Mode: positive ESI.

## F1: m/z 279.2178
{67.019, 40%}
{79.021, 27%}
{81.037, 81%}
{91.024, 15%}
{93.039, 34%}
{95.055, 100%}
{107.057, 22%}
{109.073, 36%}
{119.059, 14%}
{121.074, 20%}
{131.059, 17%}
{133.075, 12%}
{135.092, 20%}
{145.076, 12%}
By mass alone: 135.092 C8H11N2+, 133.075 C8H9N2+. Observed at 304 s.

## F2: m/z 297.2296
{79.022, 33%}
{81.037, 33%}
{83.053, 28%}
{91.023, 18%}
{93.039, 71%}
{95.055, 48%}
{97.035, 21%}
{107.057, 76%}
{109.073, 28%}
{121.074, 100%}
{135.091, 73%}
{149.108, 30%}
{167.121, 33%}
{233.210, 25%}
By mass alone: 135.091 C8H11N2+. Observed at 326 s.

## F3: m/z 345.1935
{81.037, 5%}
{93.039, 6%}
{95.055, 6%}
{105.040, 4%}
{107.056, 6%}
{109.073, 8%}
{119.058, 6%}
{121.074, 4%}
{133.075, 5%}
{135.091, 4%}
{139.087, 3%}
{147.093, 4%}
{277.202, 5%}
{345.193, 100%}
By mass alone: 139.087 C7H11N2O+, 135.091 C8H11N2+, 133.075 C8H9N2+. Observed at 310 s.

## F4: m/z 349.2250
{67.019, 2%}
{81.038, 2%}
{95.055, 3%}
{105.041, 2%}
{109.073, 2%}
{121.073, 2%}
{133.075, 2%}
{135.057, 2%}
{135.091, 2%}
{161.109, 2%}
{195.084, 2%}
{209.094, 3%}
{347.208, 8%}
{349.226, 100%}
By mass alone: 135.091 C8H11N2+. Observed at 318 s.

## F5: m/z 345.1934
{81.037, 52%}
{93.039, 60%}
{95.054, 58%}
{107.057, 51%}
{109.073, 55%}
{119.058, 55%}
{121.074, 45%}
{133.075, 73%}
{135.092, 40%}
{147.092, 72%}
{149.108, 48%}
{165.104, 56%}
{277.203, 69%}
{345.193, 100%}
By mass alone: 147.092 C9H11N2+, 135.092 C8H11N2+. Observed at 317 s.

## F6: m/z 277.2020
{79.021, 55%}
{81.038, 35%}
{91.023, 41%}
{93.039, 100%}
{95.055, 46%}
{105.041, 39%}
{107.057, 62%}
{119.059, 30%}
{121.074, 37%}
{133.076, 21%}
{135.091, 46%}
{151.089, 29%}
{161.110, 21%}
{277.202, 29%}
By mass alone: 133.076 C8H9N2+. Observed at 309 s.

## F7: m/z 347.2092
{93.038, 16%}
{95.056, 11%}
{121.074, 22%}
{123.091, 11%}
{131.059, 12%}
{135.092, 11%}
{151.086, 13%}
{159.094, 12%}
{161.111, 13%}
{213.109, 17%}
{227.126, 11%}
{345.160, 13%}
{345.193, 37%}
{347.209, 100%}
By mass alone: 123.091 C7H11N2+. Observed at 297 s.

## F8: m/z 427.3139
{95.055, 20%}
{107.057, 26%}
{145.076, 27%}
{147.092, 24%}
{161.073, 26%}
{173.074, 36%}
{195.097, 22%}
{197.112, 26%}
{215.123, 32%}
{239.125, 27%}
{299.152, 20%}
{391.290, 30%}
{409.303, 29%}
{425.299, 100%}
Neutral losses: H2O to 409.303. By mass alone: 147.092 C9H11N2+, 145.076 C9H9N2+. Observed at 331 s.

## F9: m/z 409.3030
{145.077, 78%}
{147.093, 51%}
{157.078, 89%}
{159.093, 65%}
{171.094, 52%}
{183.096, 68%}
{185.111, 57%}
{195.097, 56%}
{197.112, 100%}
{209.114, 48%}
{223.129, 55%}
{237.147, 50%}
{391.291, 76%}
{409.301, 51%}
Neutral losses: H2O to 391.291. Observed at 331 s.

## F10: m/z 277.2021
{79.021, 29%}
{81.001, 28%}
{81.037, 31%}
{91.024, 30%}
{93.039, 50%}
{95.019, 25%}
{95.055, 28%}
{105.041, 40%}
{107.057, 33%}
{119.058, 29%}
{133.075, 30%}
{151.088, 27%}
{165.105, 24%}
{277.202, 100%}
By mass alone: 133.075 C8H9N2+. Observed at 313 s.

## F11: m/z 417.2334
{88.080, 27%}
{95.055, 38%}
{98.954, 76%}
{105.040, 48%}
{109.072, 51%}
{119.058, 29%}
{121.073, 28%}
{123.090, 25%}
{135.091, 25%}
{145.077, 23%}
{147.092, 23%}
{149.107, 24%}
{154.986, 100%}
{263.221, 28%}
By mass alone: 149.107 C9H13N2+, 147.092 C9H11N2+, 135.091 C8H11N2+. Observed at 305 s.

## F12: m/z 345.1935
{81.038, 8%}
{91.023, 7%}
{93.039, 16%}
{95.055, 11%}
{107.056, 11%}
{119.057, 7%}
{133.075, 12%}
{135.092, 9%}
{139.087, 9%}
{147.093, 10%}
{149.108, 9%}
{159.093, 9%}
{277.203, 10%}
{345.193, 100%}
By mass alone: 139.087 C7H11N2O+, 135.092 C8H11N2+, 133.075 C8H9N2+. Observed at 308 s.

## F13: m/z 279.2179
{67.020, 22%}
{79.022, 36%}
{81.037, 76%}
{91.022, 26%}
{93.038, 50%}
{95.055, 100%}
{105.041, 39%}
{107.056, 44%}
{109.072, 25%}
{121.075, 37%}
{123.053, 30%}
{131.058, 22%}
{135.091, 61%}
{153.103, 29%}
By mass alone: 153.103 C8H13N2O+, 135.091 C8H11N2+. Observed at 323 s.

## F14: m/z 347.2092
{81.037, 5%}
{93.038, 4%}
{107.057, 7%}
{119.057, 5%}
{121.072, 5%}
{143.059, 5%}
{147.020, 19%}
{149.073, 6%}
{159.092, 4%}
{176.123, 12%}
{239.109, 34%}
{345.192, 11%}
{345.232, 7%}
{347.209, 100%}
By mass alone: 159.092 C10H11N2+. Observed at 304 s.

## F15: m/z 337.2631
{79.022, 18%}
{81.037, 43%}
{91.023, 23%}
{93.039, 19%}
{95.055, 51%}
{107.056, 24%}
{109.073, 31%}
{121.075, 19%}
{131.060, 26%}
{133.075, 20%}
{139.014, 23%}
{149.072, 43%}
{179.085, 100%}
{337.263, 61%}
By mass alone: 131.060 C8H7N2+. Observed at 300 s.

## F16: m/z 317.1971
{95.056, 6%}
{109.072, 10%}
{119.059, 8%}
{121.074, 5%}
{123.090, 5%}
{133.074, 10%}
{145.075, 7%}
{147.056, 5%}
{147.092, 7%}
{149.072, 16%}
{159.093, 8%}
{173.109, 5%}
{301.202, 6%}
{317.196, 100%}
By mass alone: 145.075 C9H9N2+. Observed at 312 s.

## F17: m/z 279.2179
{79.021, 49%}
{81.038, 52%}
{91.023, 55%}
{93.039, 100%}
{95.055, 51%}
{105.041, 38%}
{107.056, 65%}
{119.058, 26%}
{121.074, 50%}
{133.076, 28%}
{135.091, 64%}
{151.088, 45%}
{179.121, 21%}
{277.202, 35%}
By mass alone: 135.091 C8H11N2+, 133.076 C8H9N2+. Observed at 308 s.

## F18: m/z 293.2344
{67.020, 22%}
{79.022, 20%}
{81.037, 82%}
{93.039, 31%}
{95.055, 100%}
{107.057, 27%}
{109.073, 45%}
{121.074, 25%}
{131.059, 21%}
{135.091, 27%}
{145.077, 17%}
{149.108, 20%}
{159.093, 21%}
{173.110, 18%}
By mass alone: 149.108 C9H13N2+, 135.091 C8H11N2+. Observed at 334 s.

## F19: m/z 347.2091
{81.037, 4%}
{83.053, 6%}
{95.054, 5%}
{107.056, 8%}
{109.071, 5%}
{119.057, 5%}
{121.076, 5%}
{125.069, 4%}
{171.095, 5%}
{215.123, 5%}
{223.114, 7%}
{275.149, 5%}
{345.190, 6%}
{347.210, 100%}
By mass alone: 121.076 C7H9N2+. Observed at 300 s.

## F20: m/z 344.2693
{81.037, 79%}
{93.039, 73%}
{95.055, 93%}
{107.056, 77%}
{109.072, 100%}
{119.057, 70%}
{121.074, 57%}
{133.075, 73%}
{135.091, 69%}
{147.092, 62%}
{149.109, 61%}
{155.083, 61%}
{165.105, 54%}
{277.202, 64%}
By mass alone: 135.091 C8H11N2+. Observed at 314 s.

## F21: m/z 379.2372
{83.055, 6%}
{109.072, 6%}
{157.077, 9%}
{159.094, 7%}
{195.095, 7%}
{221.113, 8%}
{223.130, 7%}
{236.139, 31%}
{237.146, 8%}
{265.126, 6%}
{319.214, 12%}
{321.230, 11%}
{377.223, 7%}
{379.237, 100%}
Neutral losses: C2H4O2 to 319.214. Observed at 331 s.

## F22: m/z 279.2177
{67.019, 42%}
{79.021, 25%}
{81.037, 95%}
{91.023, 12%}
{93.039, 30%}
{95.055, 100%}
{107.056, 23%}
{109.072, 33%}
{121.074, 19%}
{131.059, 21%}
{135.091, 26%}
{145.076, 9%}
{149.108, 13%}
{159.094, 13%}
By mass alone: 135.091 C8H11N2+. Observed at 298 s.

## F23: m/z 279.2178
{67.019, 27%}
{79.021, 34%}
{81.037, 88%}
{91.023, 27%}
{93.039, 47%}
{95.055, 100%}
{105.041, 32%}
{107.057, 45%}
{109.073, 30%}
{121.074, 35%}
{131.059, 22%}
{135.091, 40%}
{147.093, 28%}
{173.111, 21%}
By mass alone: 135.091 C8H11N2+. Observed at 321 s.

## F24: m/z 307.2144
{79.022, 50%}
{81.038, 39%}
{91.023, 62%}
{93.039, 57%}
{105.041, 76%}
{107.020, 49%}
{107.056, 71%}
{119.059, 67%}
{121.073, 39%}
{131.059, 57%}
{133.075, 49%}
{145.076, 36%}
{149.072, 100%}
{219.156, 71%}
By mass alone: 145.076 C9H9N2+. Observed at 334 s.

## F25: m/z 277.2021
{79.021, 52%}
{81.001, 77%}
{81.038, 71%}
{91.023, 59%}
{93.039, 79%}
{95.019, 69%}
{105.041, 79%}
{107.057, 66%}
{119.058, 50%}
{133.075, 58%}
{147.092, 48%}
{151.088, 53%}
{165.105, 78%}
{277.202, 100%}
By mass alone: 147.092 C9H11N2+, 133.075 C8H9N2+. Observed at 311 s.

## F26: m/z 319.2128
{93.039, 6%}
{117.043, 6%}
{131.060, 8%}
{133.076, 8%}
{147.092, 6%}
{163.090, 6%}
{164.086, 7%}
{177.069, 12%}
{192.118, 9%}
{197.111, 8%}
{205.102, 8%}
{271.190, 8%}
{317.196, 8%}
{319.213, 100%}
By mass alone: 147.092 C9H11N2+, 133.076 C8H9N2+, 131.060 C8H7N2+. Observed at 327 s.

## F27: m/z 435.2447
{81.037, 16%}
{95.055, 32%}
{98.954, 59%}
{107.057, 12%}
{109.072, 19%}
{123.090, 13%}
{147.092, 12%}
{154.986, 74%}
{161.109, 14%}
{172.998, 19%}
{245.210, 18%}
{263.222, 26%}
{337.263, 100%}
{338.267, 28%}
By mass alone: 147.092 C9H11N2+. Observed at 305 s.

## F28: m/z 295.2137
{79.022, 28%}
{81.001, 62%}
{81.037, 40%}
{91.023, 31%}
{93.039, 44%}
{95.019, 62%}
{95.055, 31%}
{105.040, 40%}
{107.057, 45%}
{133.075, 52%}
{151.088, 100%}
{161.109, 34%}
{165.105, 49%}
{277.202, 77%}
Neutral losses: H2O to 277.202. By mass alone: 133.075 C8H9N2+. Observed at 313 s.

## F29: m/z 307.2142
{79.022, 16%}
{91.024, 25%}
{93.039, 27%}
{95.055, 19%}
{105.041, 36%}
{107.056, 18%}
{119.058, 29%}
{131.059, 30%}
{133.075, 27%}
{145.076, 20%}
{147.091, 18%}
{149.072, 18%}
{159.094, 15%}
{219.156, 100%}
By mass alone: 147.091 C9H11N2+, 145.076 C9H9N2+. Observed at 333 s.

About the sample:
Sample origin: Clitocybe salmonilamella
Instrument: impact HD
Extract: methanol
Setting: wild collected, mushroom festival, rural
Material: mushroom fruiting body tissue
Data set: Mount Pisgah Mushrooms 2019 Samples
